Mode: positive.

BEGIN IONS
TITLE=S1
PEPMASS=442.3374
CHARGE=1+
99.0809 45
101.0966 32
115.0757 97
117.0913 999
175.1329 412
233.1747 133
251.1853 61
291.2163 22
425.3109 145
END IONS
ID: Likely PPG (7), CC(O)COC(C)COC(C)COC(C)COC(C)COC(C)COC(C)CO (C21H44O8, [M+NH4]+). Likely class: Organooxygen compounds. RT 419 s.
Peak assignments: 251.1853 = C12H27O5+; 233.1747 = C12H25O4+; 175.1329 = C9H19O3+; 117.0913 = C6H13O2+; 115.0757 = C6H11O2+; 99.0809 = C6H11O+
Ranked candidates for C21H44O8 [M+NH4]+: PPG (7), CC(O)COC(C)COC(C)COC(C)COC(C)COC(C)COC(C)CO 0.76; CC(O)COCC(C)OCC(C)OCC(C)OCC(C)OCC(C)OCC(C)O 0.04; other 0.20

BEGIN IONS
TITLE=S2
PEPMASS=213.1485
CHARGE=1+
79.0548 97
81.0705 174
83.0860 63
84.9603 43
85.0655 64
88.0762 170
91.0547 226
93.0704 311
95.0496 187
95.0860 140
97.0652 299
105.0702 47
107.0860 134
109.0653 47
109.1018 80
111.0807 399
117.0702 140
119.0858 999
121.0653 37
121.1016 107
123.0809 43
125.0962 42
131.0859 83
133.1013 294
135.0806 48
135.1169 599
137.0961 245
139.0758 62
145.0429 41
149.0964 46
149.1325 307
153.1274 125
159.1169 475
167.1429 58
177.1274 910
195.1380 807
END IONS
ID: C12H21O3+; most likely C12H20O3 as [M+H]+. No structure assigned. RT 425 s.
Peak assignments: 195.1380 = C12H19O2+ (loss of H2O); 177.1274 = C12H17O+ (loss of 2 H2O); 167.1429 = C11H19O+ (loss of CH2O2); 159.1169 = C12H15+ (loss of 3 H2O); 153.1274 = C10H17O+ (loss of C2H4O2); 149.1325 = C11H17+ (loss of CH2O2 + H2O); 149.0964 = C10H13O+ (loss of C2H8O2); 139.0758 = C8H11O2+ (loss of C4H10O); 137.0961 = C9H13O+ (loss of C3H8O2); 135.1169 = C10H15+ (loss of C2H6O3); 135.0806 = C9H11O+ (loss of C3H10O2); 133.1013 = C10H13+ (loss of C2H8O3); 131.0859 = C10H11+ (loss of C2H10O3); 125.0962 = C8H13O+ (loss of C4H8O2); 123.0809 = C8H11O+ (loss of C4H10O2); 121.1016 = C9H13+ (loss of C3H8O3); 119.0858 = C9H11+ (loss of C3H10O3); 117.0702 = C9H9+ (loss of C3H12O3); 111.0807 = C7H11O+; 109.1018 = C8H13+; 109.0653 = C7H9O+; 107.0860 = C8H11+; 105.0702 = C8H9+; 97.0652 = C6H9O+; 95.0860 = C7H11+; 95.0496 = C6H7O+; 93.0704 = C7H9+; 91.0547 = C7H7+; 85.0655 = C5H9O+; 83.0860 = C6H11+; 81.0705 = C6H9+; 79.0548 = C6H7+

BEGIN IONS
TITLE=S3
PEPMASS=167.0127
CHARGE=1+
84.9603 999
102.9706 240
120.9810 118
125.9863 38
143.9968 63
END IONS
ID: Likely inorganic or metal-containing ion. RT 431 s.

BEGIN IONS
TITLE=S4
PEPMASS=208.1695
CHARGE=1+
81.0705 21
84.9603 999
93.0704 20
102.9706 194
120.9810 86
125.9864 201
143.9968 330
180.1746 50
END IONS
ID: The ion is C13H22NO+. This scan alone may not settle the call. Much of the strong signal is not assigned to this ion. RT 440 s.

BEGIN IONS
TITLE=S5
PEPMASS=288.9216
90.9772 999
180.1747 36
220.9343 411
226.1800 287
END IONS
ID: Likely inorganic or metal-containing ion. This scan alone may not settle the call. RT 443 s.

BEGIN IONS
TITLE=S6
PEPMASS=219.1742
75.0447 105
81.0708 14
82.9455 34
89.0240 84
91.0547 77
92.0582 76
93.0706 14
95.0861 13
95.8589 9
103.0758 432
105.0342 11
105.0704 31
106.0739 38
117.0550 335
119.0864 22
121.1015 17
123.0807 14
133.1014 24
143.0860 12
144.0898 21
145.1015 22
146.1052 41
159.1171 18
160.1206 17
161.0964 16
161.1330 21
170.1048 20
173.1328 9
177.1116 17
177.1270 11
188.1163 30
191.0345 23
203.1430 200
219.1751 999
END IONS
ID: The ion is C15H23O+. This scan alone may not settle the call. RT 448 s.

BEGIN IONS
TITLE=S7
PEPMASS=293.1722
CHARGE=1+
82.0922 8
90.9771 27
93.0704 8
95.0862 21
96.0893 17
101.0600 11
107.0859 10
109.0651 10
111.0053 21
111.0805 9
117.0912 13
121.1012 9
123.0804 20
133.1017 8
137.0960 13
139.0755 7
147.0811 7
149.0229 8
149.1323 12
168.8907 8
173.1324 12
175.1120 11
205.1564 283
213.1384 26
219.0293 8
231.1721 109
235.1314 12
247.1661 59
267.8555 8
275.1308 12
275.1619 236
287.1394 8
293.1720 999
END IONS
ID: C15H26NaO4+; most likely C15H26O4 as [M+Na]+. No structure assigned. RT 459 s.
Peak assignments: 293.1720 = C15H26NaO4+ precursor; 275.1619 = C15H24NaO3+ (loss of H2O); 235.1314 = C12H20NaO3+ (loss of C3H6O); 231.1721 = C14H24NaO+ (loss of CH2O3); 205.1564 = C12H22NaO+ (loss of C3H4O3); 175.1120 = C12H15O+; 173.1324 = C13H17+; 149.1323 = C11H17+; 137.0960 = C9H13O+; 123.0804 = C8H11O+; 117.0912 = C6H13O2+; 111.0053 = C3H4NaO3+; 95.0862 = C7H11+

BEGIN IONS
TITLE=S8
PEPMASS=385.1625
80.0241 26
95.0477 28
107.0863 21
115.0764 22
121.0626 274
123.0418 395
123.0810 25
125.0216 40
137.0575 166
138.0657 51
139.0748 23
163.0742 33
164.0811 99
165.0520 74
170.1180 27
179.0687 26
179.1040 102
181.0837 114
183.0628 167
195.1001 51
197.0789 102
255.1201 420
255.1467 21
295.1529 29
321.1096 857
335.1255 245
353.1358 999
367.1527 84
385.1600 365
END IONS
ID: The ion is C20H26NaO6+. This ion alone may not settle the call. RT 460 s.

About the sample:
Acquired on: Q Exactive
Study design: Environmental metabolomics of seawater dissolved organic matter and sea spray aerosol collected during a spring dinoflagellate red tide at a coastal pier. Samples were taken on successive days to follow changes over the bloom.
Method: positive mode
Run type: blank
Title: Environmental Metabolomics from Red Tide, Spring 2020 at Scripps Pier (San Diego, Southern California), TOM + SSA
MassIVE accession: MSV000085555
